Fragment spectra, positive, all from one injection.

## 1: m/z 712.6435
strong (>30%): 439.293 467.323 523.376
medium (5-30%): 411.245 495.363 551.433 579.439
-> Ion formula probably C43H86NO6+. Some main peaks are unassigned, so the spectrum may be mixed. tR 26.0 min.

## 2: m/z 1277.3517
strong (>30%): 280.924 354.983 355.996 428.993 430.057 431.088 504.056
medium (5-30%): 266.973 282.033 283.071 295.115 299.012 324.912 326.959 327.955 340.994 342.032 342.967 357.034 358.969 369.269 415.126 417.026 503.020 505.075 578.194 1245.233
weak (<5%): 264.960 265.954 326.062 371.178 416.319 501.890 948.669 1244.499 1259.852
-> Likely siloxane background ion. A better scan would help confirm this. tR 26.0 min.

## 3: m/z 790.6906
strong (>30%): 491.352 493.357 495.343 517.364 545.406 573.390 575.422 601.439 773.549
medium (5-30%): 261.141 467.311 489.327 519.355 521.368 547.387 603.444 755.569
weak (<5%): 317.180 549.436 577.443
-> Ion formula probably C49H92NO6+. Some main peaks are unassigned, so the spectrum may be mixed. tR 26.1 min.

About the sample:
Species: Homo sapiens
Mass spectrometer: LTQ Velos ETD
Material: blood plasma
Method: LC-MS/MS lipidomics, positive mode
Clinical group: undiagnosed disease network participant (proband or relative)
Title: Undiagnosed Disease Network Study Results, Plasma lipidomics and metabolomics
